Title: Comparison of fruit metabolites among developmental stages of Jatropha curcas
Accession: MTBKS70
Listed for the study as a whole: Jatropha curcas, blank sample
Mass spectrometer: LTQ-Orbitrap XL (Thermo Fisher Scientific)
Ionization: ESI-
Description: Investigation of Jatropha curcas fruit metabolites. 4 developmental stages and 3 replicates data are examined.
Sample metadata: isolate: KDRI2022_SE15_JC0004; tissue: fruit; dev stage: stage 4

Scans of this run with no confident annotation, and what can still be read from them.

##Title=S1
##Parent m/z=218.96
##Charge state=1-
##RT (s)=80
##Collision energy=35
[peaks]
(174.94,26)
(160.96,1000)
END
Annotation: [M-H]- of C8H6Cl2O3; best candidate, uncertain: 2,4-Dichlorophenoxyacetic acid, O=C(O)COc1ccc(Cl)cc1Cl.

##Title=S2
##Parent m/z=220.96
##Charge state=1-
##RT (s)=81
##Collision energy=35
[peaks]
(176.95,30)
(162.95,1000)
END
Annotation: The ion is C8H5Cl2O3-. The selected precursor is its M+2 isotope peak.

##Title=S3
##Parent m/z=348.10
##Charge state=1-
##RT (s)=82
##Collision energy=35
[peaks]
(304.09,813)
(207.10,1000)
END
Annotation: [M-H]- of C16H19N3O4S; a weak lead is Ampicillin, CC1(C)SC2C(NC(=O)C(N)c3ccccc3)C(=O)N2C1C(=O)O or something close to it. A better scan would help confirm this. Confidence 0.56.
Candidates for C16H19N3O4S [M-H]-, with the chance of each: Ampicillin, CC1(C)SC2C(NC(=O)C(N)c3ccccc3)C(=O)N2C1C(=O)O: 56% | CC1(C)SC2CN(NC(=O)Cc3ccccc3)C(=O)N2C1C(=O)O: 6% | Penicillin T, CC1(C)SC2C(NC(=O)Cc3ccc(N)cc3)C(=O)N2C1C(=O)O: 6% | cephradine, CC1=C(C(=O)O)N2C(=O)C(NC(=O)C(N)C3=CCC=CC3)C2SC1: 4% | other: 28%

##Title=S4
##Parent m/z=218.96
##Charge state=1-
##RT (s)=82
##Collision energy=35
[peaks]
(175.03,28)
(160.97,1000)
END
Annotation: Tentative composition C8H5Cl2O3-.

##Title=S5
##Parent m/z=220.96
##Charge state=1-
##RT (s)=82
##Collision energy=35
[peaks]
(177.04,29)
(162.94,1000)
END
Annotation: Tentative composition C8H5Cl2O3-. The selected precursor is its M+2 isotope peak.

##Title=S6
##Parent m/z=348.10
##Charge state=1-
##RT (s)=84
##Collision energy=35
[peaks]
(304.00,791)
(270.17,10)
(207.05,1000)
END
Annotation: [M-H]- of C16H19N3O4S; a weak lead is Ampicillin, CC1(C)SC2C(NC(=O)C(N)c3ccccc3)C(=O)N2C1C(=O)O or something close to it. A better scan would help confirm this. Confidence 0.54.
Candidates for C16H19N3O4S [M-H]-, with the chance of each: Ampicillin, CC1(C)SC2C(NC(=O)C(N)c3ccccc3)C(=O)N2C1C(=O)O: 54% | Penicillin T, CC1(C)SC2C(NC(=O)Cc3ccc(N)cc3)C(=O)N2C1C(=O)O: 3% | other: 43%

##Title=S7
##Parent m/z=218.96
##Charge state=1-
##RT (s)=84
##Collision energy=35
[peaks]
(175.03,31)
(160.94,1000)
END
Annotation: Tentative composition C8H5Cl2O3-.

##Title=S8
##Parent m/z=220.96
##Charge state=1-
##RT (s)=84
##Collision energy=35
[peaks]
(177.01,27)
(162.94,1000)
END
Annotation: The ion is C8H5Cl2O3-. The selected precursor is its M+2 isotope peak.

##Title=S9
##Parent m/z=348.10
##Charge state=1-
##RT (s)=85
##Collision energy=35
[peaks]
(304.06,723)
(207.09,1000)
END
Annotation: [M-H]- of C16H19N3O4S; a weak lead is Ampicillin, CC1(C)SC2C(NC(=O)C(N)c3ccccc3)C(=O)N2C1C(=O)O or something close to it. A better scan would help confirm this. Confidence 0.54.
Candidates for C16H19N3O4S [M-H]-, with the chance of each: Ampicillin, CC1(C)SC2C(NC(=O)C(N)c3ccccc3)C(=O)N2C1C(=O)O: 54% | Penicillin T, CC1(C)SC2C(NC(=O)Cc3ccc(N)cc3)C(=O)N2C1C(=O)O: 3% | other: 43%

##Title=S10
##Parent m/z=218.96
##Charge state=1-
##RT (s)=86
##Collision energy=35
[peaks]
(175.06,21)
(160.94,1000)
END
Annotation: Tentative composition C8H5Cl2O3-.

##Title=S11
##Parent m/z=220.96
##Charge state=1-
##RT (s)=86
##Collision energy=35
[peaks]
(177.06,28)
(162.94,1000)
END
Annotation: The ion is C8H5Cl2O3-. The selected precursor is its M+2 isotope peak.

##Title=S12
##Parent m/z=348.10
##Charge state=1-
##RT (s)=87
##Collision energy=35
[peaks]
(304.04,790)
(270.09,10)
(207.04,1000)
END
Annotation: [M-H]- of C16H19N3O4S; a weak lead is Ampicillin, CC1(C)SC2C(NC(=O)C(N)c3ccccc3)C(=O)N2C1C(=O)O or something close to it. A better scan would help confirm this. Confidence 0.54.
Candidates for C16H19N3O4S [M-H]-, with the chance of each: Ampicillin, CC1(C)SC2C(NC(=O)C(N)c3ccccc3)C(=O)N2C1C(=O)O: 54% | Penicillin T, CC1(C)SC2C(NC(=O)Cc3ccc(N)cc3)C(=O)N2C1C(=O)O: 3% | other: 43%

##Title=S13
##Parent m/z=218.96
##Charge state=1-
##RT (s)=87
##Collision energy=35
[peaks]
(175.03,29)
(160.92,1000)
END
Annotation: Tentative composition C8H5Cl2O3-.

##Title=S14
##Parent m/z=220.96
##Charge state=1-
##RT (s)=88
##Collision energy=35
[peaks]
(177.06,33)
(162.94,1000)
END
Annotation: Tentative composition C8H5Cl2O3-. The selected precursor is its M+2 isotope peak.

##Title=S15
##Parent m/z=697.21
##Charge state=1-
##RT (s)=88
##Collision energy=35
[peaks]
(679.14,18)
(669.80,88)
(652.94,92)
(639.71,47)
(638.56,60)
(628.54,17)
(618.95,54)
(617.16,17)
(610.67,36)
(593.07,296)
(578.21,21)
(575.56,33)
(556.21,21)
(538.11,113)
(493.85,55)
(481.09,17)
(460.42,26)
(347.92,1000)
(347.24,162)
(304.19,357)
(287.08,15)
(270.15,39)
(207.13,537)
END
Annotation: Tentative composition C32H37N6O8S2-. Another ion of the same compound would help confirm this.

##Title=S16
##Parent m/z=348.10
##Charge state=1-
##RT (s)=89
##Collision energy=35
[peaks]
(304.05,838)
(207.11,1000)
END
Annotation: [M-H]- of C16H19N3O4S; a weak lead is Ampicillin, CC1(C)SC2C(NC(=O)C(N)c3ccccc3)C(=O)N2C1C(=O)O or something close to it. A better scan would help confirm this. Confidence 0.54.
Candidates for C16H19N3O4S [M-H]-, with the chance of each: Ampicillin, CC1(C)SC2C(NC(=O)C(N)c3ccccc3)C(=O)N2C1C(=O)O: 54% | Penicillin T, CC1(C)SC2C(NC(=O)Cc3ccc(N)cc3)C(=O)N2C1C(=O)O: 3% | other: 43%

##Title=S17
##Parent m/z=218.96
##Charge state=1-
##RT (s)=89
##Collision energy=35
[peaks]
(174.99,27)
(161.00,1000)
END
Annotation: Tentative composition C8H5Cl2O3-. A better scan would help confirm this.

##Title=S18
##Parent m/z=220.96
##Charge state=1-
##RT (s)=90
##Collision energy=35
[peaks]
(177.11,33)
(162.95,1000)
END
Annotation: The ion is C8H5Cl2O3-. The selected precursor is its M+2 isotope peak.

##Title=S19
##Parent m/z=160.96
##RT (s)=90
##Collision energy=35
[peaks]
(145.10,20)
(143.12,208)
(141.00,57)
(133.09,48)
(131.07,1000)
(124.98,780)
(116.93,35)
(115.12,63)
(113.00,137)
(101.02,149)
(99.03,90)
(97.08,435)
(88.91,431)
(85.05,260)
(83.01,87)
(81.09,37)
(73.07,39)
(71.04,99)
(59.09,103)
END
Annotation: Tentative composition C6H3Cl2O-. A better scan would help confirm this.
